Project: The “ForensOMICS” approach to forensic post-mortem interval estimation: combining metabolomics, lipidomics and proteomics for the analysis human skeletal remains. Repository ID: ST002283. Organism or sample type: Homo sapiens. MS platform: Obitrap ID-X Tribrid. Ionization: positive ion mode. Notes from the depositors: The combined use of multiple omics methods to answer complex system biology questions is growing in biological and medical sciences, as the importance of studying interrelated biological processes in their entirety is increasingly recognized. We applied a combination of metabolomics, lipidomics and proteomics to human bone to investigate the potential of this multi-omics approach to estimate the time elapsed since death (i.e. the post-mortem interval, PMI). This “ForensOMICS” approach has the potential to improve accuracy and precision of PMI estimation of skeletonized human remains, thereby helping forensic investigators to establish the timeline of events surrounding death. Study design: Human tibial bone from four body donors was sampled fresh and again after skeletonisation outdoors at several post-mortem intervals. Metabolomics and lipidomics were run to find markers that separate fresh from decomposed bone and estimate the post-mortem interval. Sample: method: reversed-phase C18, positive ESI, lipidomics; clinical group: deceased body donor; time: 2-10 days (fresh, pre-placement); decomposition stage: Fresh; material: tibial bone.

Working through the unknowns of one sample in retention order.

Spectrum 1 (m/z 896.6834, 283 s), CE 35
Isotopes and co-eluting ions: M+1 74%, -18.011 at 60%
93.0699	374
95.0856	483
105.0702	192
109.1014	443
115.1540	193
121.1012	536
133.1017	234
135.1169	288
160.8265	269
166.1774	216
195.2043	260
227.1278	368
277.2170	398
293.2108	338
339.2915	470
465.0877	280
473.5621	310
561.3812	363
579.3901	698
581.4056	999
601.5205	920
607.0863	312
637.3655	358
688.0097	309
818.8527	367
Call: Low-mass fragments fit 133.1017 C10H13+, 109.1014 C8H13+, 105.0702 C8H9+, 95.0856 C7H11+, 93.0699 C7H9+.

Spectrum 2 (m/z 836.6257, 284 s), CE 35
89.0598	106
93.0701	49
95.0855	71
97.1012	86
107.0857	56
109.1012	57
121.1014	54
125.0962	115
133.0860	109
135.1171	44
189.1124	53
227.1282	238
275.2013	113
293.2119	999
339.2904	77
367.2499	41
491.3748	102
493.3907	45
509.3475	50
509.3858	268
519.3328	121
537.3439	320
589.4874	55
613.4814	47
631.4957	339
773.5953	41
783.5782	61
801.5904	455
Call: Low-mass fragments fit 133.0860 C6H13O3+, 125.0962 C8H13O+, 109.1012 C8H13+, 107.0857 C8H11+, 97.1012 C7H13+, 95.0855 C7H11+, 89.0598 C4H9O2+. The spectrum may be mixed.

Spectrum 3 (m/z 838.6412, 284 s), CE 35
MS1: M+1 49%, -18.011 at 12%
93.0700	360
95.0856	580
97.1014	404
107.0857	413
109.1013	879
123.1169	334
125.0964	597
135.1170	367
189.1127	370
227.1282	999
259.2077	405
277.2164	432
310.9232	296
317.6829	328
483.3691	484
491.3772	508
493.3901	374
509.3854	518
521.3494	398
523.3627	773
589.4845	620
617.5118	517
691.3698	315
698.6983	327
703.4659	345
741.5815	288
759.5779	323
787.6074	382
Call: Low-mass fragments fit 125.0964 C8H13O+, 123.1169 C9H15+, 109.1013 C8H13+, 107.0857 C8H11+, 97.1014 C7H13+, 95.0856 C7H11+, 93.0700 C7H9+.

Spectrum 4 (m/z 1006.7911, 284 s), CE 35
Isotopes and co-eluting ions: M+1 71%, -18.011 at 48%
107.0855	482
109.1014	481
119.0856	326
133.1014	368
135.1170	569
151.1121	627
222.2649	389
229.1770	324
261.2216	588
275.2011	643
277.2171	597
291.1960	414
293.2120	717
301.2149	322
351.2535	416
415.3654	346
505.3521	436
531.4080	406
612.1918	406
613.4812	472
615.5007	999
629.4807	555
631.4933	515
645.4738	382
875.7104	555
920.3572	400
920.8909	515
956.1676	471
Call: Low-mass fragments fit 151.1121 C10H15O+, 133.1014 C10H13+, 119.0856 C9H11+, 109.1014 C8H13+, 107.0855 C8H11+.

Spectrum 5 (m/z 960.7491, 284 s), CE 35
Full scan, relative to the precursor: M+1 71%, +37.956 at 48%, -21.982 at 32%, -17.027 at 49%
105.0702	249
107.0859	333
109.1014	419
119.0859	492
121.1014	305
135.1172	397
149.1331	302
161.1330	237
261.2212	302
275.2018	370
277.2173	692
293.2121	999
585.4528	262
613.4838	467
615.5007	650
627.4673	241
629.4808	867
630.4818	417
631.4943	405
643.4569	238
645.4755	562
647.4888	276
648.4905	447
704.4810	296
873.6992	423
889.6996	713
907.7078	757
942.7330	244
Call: Low-mass fragments fit 161.1330 C12H17+, 149.1331 C11H17+, 119.0859 C9H11+, 109.1014 C8H13+, 107.0859 C8H11+, 105.0702 C8H9+.

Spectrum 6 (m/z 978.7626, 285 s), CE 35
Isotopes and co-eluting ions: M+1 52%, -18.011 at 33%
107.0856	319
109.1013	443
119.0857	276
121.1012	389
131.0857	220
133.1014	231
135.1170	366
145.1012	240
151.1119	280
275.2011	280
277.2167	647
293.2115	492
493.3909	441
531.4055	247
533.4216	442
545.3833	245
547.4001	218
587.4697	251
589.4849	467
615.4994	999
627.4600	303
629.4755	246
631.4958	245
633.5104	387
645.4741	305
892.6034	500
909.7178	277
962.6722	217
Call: Low-mass fragments fit 151.1119 C10H15O+, 145.1012 C11H13+, 133.1014 C10H13+, 131.0857 C10H11+, 119.0857 C9H11+, 109.1013 C8H13+, 107.0856 C8H11+.

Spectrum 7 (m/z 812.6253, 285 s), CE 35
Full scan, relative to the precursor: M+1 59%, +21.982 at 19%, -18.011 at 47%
93.0700	114	C7H9+
95.0857	169	C7H11+
97.1014	270	C7H13+
107.0857	138	C8H11+
109.1013	139	C8H13+
125.0963	364	C8H13O+
151.1122	138	C10H15O+
189.1126	387	C9H17O4+
227.1284	999	C12H19O4+
259.2061	152	C18H27O+
277.2169	465	C18H29O2+
293.2117	139	C18H29O3+
313.2746	146	C19H37O3+
397.2234	112	C21H33O7+
399.2396	140	C21H35O7+
421.2601	327	C24H37O6+
439.2704	216	C24H39O7+
467.3745	189	C28H51O5+
483.3695	859	C28H51O6+
503.3383	219
507.4057	171	C31H55O5+
521.3484	763
589.4837	453	C37H65O5+
637.4683	212	C37H65O8+
661.5050	112
677.4999	378
759.5786	302	C46H79O8+
777.5829	173
Call: Ion C46H86NO10+, likely [M+NH4]+ of C46H82O10; structure open. Estimated probability 0.82.

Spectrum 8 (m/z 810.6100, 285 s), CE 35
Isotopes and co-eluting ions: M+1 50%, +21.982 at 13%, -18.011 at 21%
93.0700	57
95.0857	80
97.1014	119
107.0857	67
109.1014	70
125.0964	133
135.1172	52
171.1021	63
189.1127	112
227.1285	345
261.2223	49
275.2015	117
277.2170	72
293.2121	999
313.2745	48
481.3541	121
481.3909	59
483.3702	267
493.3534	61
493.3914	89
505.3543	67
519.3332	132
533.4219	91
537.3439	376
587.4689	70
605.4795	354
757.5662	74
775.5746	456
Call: Low-mass fragments fit 171.1021 C9H15O3+, 125.0964 C8H13O+, 109.1014 C8H13+, 107.0857 C8H11+, 97.1014 C7H13+, 95.0857 C7H11+, 93.0700 C7H9+.

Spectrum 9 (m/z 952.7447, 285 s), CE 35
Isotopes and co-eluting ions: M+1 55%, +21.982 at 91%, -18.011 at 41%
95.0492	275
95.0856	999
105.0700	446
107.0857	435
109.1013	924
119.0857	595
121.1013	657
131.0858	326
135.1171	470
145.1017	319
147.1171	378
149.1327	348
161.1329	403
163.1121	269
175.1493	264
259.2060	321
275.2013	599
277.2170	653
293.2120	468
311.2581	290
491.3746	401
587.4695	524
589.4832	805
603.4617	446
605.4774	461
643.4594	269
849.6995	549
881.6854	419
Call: Low-mass fragments fit 163.1121 C11H15O+, 161.1329 C12H17+, 149.1327 C11H17+, 147.1171 C11H15+, 145.1017 C11H13+, 131.0858 C10H11+, 119.0857 C9H11+, 109.1013 C8H13+, 107.0857 C8H11+, 105.0700 C8H9+, 95.0856 C7H11+, 95.0492 C6H7O+.

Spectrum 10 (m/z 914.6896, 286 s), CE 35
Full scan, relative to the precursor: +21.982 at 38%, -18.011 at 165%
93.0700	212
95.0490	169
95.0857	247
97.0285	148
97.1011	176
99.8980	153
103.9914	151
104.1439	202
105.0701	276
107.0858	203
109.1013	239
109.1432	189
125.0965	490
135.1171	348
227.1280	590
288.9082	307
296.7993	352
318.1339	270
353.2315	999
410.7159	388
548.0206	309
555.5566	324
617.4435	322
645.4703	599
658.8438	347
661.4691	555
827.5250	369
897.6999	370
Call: Low-mass fragments fit 125.0965 C8H13O+, 109.1013 C8H13+, 107.0858 C8H11+, 105.0701 C8H9+, 97.1011 C7H13+, 97.0285 C5H5O2+, 95.0857 C7H11+, 95.0490 C6H7O+, 93.0700 C7H9+.

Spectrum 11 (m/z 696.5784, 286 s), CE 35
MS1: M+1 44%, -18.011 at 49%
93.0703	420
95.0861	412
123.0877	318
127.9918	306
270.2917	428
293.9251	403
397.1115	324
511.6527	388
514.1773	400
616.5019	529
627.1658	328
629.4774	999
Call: Best ion formula, uncertain: C41H78NO7+. A better scan would help confirm this. Much of the strong signal is not assigned to this ion.

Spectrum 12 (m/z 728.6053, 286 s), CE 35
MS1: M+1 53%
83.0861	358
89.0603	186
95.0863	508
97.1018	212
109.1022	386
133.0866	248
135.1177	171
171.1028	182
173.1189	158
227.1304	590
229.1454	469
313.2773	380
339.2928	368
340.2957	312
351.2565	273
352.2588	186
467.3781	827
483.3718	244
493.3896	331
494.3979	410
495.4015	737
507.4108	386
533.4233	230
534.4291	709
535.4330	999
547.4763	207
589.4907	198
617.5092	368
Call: Low-mass fragments fit 133.0866 C6H13O3+, 97.1018 C7H13+, 95.0863 C7H11+, 89.0603 C4H9O2+, 83.0861 C6H11+. Possible markers: 133.0866 (polyethylene glycol unit), 89.0603 (polyethylene glycol unit).

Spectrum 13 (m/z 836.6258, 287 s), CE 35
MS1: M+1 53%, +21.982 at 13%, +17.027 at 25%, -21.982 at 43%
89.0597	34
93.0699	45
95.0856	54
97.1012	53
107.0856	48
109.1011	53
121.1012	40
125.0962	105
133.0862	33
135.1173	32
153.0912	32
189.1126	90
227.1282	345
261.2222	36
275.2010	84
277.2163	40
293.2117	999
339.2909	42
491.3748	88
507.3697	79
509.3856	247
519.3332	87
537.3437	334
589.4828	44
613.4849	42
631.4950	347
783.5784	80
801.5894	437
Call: Mass differences fit H2O + NH3 to 801.5894. Low-mass fragments fit 125.0962 C8H13O+, 109.1011 C8H13+, 97.1012 C7H13+, 95.0856 C7H11+.

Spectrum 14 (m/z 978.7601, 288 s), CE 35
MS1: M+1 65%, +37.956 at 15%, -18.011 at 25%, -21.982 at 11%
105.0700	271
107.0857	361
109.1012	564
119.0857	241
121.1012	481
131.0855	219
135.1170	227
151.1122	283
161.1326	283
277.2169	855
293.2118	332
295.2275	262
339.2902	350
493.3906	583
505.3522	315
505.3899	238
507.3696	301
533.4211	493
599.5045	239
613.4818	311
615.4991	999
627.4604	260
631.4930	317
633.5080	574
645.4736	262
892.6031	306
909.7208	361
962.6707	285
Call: Low-mass fragments fit 161.1326 C12H17+, 151.1122 C10H15O+, 131.0855 C10H11+, 119.0857 C9H11+, 109.1012 C8H13+, 107.0857 C8H11+, 105.0700 C8H9+.

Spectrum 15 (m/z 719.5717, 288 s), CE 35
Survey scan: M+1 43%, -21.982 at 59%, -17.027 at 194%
86.0971	82	C5H12N+
125.0009	67
184.0750	999	C12H10NO+
465.3505	43
Call: Ion C39H80N2O7P+, likely [M+H]+ of C39H79N2O7P; structure open. Estimated probability 0.85.

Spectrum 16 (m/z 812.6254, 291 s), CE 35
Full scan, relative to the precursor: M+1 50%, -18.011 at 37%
93.0700	120	C7H9+
95.0856	161	C7H11+
97.1012	308	C7H13+
107.0857	138	C8H11+
109.1013	160	C8H13+
125.0963	314	C8H13O+
189.1127	415	C9H17O4+
227.1284	999	C12H19O4+
259.2066	122	C18H27O+
277.2172	472	C18H29O2+
293.2121	136	C18H29O3+
313.2748	172	C19H37O3+
381.2296	161	C24H31NO3+•
399.2408	163	C24H33NO4+•
421.2613	360	C27H35NO3+•
439.2712	249
467.3756	229
483.3706	849
503.3385	183
507.4069	205	C31H55O5+
521.3497	788
589.4853	424	C37H65O5+
607.4912	128	C37H67O6+
637.4696	204	C37H65O8+
653.4656	160	C37H65O9+
677.5024	332
759.5809	258
777.5881	278	C46H81O9+
Call: Best ion formula, uncertain: C46H86NO10+. Estimated probability 0.83.

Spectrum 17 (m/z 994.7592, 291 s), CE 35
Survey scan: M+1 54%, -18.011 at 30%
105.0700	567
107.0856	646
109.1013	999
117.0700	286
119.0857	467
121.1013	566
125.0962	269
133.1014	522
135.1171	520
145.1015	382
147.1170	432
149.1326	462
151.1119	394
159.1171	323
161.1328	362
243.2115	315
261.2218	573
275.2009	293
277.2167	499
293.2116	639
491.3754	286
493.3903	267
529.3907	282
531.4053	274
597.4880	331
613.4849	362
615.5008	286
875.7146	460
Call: Low-mass fragments fit 161.1328 C12H17+, 159.1171 C12H15+, 151.1119 C10H15O+, 149.1326 C11H17+, 147.1170 C11H15+, 145.1015 C11H13+, 133.1014 C10H13+, 125.0962 C8H13O+, 119.0857 C9H11+, 117.0700 C9H9+, 109.1013 C8H13+, 107.0856 C8H11+, 105.0700 C8H9+.

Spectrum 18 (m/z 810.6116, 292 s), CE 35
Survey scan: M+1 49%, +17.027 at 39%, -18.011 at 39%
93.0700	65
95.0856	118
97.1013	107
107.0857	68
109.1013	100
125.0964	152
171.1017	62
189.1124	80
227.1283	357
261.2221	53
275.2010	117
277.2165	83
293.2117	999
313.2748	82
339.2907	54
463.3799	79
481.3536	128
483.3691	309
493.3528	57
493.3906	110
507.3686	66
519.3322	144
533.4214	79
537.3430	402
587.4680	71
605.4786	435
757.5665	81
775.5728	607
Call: Mass differences fit H2O + NH3 to 775.5728. Low-mass fragments fit 171.1017 C9H15O3+, 125.0964 C8H13O+, 109.1013 C8H13+, 107.0857 C8H11+, 97.1013 C7H13+, 95.0856 C7H11+, 93.0700 C7H9+.

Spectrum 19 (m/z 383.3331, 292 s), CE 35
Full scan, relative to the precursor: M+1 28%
67.0597	21
79.0543	31	C6H7+
81.0699	168	C6H9+
95.0106	20
95.0855	26	C7H11+
102.0044	22
107.0492	41	C7H7O+
109.0755	26
128.0597	23
171.8746	28
183.2130	23
238.7578	23
311.8544	27
383.3328	999	C27H43O+ precursor
Call: Ion C27H43O+, likely [M+H]+ of C27H42O; structure open. Class: Steroids and steroid derivatives. A better scan would help confirm this. Estimated probability 0.76.
Chance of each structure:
  0.46 3,5-cholestadien-7-one, CC(C)CCCC(C)C1CCC2C3C(=O)C=C4C=CCCC4(C)C3CCC12C as [M+H]+
  0.11 CC(C)CCCC(C)C1CCC2C3=CC=C4CC(=O)CCC4(C)C3CCC21C as [M+H]+
  0.04 7-Oxocholesterol, CC(C)CCCC(C)C1CCC2C3C(=O)C=C4CC(O)CCC4(C)C3CCC12C as [M+H-H2O]+
  0.04 CC(C)CCCC(C)C1CCC2C3C(C=O)=C4C=CCCC4(C)C3CCC12C as [M+H]+
  0.35 not listed
